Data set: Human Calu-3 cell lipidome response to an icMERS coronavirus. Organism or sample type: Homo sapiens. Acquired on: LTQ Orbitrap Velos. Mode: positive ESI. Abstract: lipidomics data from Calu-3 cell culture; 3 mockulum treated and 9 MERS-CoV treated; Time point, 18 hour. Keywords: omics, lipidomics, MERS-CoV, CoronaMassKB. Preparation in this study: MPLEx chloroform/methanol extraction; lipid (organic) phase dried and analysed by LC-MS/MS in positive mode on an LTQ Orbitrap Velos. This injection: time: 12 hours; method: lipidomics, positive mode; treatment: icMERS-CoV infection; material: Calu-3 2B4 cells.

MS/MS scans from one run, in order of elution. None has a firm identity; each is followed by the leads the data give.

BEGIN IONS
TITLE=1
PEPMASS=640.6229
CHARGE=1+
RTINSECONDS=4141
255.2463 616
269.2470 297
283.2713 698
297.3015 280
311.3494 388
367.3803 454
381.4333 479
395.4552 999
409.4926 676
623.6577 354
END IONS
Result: Best ion formula, uncertain: C40H82NO4+. A better scan would help confirm this. Much of the strong signal is not assigned to this ion.

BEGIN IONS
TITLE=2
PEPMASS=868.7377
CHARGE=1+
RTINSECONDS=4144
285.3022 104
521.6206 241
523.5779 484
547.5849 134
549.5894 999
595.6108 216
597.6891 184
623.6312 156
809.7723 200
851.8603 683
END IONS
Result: Best ion formula, uncertain: C55H98NO6+.

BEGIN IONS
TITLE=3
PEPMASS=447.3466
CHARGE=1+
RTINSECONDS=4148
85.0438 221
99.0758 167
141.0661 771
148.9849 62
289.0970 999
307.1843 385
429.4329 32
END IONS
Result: The ion is C28H47O4+. A better scan would help confirm this. Much of the strong signal is not assigned to this ion.

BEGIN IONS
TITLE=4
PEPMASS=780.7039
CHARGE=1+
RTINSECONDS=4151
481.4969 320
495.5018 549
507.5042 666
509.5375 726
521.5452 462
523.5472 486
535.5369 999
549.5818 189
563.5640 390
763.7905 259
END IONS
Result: Best ion formula, uncertain: C48H94NO6+. A better scan would help confirm this.

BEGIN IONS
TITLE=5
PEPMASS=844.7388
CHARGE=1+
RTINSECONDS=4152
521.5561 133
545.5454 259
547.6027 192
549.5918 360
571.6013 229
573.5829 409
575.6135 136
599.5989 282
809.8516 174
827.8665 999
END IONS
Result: Best ion formula, uncertain: C53H98NO6+.

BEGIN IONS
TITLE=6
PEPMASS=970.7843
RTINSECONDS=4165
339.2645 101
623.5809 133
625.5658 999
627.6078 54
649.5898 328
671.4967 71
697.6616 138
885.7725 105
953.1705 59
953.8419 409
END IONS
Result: Best ion formula, uncertain: C63H104NO6+. Class: Glycerolipids. Estimated probability 0.81.
Peak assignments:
627.6078: C43H79O2+
649.5898: C45H77O2+

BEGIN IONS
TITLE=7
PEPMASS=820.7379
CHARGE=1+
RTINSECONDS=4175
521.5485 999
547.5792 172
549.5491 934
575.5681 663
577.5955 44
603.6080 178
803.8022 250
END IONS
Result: The ion is C51H98NO6+. A better scan would help confirm this.

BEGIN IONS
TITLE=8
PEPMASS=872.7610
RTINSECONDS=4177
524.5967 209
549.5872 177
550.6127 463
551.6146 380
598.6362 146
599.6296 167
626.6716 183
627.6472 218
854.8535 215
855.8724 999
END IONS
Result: Best ion formula, uncertain: C55H100NO6+. What was isolated is the M+2 isotope of that ion.

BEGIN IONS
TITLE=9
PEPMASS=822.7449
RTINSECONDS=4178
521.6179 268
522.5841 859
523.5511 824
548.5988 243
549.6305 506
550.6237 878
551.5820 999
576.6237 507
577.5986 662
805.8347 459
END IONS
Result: Best ion formula, uncertain: C51H98NO6+. What was isolated is the M+2 isotope of that ion.

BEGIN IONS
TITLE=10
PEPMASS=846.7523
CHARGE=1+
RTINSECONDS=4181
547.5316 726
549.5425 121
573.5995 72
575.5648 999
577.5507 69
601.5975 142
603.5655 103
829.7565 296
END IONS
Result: The ion is C53H100NO6+. Class: Glycerolipids. A better scan would help confirm this. Estimated probability 0.96.

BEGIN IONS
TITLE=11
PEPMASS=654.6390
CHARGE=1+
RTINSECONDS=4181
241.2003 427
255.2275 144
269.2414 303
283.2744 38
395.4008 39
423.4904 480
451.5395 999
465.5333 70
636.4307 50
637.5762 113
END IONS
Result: Best ion formula, uncertain: C41H84NO4+. Much of the strong signal is not assigned to this ion.

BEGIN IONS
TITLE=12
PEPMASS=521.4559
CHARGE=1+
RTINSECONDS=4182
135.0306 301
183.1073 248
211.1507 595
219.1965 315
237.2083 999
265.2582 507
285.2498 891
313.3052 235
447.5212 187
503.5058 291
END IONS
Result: The ion is C33H61O4+. A better scan would help confirm this. Much of the strong signal is not assigned to this ion.

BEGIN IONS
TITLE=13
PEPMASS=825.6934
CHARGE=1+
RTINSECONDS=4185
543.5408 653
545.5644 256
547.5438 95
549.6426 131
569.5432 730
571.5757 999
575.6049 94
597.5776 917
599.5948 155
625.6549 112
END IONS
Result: The ion is C51H94NaO6+. A better scan would help confirm this.

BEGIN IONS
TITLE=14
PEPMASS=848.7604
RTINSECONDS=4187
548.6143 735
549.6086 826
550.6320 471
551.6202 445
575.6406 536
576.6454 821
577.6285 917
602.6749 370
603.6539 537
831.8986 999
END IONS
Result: The ion is C53H100NO6+. What was isolated is the M+2 isotope of that ion.

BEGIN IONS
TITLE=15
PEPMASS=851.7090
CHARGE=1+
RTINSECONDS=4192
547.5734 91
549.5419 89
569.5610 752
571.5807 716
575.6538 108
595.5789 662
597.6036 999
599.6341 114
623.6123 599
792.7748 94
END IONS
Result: The ion is C53H96NaO6+. Class: Glycerolipids. A better scan would help confirm this. Estimated probability 0.95.
Peak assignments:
595.5789: C40H76NaO+

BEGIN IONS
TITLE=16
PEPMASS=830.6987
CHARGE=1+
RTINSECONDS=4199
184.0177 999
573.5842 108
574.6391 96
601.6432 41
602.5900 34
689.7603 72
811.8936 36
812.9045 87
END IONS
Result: Best ion formula, uncertain: C48H97NO7P+. Much of the strong signal is not assigned to this ion.

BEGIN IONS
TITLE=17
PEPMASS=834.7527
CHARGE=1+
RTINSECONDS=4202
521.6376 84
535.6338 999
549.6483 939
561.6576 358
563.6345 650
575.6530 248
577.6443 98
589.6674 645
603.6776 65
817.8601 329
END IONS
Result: Best ion formula, uncertain: C52H100NO6+.

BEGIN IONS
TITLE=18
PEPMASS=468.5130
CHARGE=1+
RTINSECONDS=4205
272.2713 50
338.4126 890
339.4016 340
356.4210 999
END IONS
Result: The ion is C31H66NO+. A better scan would help confirm this. Much of the strong signal is not assigned to this ion.

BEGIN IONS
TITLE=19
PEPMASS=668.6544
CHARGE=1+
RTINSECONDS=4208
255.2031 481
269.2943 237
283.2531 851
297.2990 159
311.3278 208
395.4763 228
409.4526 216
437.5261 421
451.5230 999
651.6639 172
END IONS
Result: Best ion formula, uncertain: C42H86NO4+.

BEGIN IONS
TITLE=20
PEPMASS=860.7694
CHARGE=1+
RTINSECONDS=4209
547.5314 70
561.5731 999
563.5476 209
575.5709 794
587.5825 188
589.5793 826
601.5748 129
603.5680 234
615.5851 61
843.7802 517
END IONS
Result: Best ion formula, uncertain: C54H102NO6+. A better scan would help confirm this.

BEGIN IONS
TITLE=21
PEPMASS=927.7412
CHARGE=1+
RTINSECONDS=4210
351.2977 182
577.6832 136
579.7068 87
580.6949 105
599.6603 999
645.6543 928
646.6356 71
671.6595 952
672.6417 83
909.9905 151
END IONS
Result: The ion is C59H100NaO6+. A better scan would help confirm this.

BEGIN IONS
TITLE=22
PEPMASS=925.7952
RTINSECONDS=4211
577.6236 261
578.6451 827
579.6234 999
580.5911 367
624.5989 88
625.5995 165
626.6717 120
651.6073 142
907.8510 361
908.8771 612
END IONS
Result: Best ion formula, uncertain: C58H105N2O6+. Another ion of the same compound would help confirm this.

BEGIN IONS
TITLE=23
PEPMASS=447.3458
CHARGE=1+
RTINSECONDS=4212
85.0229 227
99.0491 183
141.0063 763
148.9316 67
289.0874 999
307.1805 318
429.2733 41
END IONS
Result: Best ion formula, uncertain: C28H47O4+. A better scan would help confirm this. Much of the strong signal is not assigned to this ion.

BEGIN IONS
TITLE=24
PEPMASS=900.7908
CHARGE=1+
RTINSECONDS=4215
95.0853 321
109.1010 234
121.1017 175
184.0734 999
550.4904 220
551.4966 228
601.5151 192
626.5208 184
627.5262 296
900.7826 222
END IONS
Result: Fragments with one fitting formula: 121.1017 C9H13+, 109.1010 C8H13+, 95.0853 C7H11+. No formula scored well. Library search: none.

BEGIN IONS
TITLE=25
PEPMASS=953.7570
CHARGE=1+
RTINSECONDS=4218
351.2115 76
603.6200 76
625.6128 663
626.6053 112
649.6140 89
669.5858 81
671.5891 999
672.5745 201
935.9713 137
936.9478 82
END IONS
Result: The ion is C61H102NaO6+. A better scan would help confirm this.

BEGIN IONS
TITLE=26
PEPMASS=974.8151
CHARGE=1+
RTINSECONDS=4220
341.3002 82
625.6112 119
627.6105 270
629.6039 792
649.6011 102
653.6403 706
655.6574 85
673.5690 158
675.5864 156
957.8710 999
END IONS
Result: Best ion formula, uncertain: C63H108NO6+.

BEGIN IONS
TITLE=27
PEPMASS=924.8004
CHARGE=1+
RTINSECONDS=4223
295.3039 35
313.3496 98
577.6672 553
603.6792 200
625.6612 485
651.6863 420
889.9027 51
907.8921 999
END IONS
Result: Best ion formula, uncertain: C59H106NO6+.

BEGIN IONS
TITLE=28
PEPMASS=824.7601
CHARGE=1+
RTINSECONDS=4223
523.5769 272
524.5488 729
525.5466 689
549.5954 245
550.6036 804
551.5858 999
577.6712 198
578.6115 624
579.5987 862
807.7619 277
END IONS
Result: Best ion formula, uncertain: C51H100NO6+. What was isolated is the M+2 isotope of that ion.

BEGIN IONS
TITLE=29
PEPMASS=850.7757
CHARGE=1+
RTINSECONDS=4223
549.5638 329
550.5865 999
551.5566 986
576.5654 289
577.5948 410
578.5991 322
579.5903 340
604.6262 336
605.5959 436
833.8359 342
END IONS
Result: Best ion formula, uncertain: C53H102NO6+. What was isolated is the M+2 isotope of that ion.

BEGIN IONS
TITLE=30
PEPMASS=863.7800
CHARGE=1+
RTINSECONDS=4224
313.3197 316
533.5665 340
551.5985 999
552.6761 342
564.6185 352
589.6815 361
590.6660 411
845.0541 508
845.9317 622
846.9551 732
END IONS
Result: Best ion formula, uncertain: C53H103N2O6+. Another ion of the same compound would help confirm this.

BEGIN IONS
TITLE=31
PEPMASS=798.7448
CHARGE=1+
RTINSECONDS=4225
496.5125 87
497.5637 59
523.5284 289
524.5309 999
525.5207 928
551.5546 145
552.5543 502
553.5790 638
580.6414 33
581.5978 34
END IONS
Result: Best ion formula, uncertain: C49H98NO6+. What was isolated is the M+2 isotope of that ion.

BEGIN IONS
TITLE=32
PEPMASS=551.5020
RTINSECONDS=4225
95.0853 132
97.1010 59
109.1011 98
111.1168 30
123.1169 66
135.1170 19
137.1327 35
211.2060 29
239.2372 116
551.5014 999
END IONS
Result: Best ion formula, uncertain: C35H67O4+. A better scan would help confirm this. Estimated probability 0.79.
Peak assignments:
95.0853: C7H11+
97.1010: C7H13+
109.1011: C8H13+
111.1168: C8H15+
123.1169: C9H15+
135.1170: C10H15+
137.1327: C10H17+
211.2060: C14H27O+
239.2372: C16H31O+
551.5014: C35H67O4+ precursor

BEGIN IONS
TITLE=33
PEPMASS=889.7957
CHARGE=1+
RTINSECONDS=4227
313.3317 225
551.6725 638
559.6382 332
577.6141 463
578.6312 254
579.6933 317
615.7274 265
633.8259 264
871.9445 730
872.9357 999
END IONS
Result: Best ion formula, uncertain: C55H105N2O6+. Another ion of the same compound would help confirm this.

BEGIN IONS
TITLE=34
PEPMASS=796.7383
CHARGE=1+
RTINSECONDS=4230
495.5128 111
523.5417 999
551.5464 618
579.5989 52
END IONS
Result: Best ion formula, uncertain: C49H98NO6+. A better scan would help confirm this.
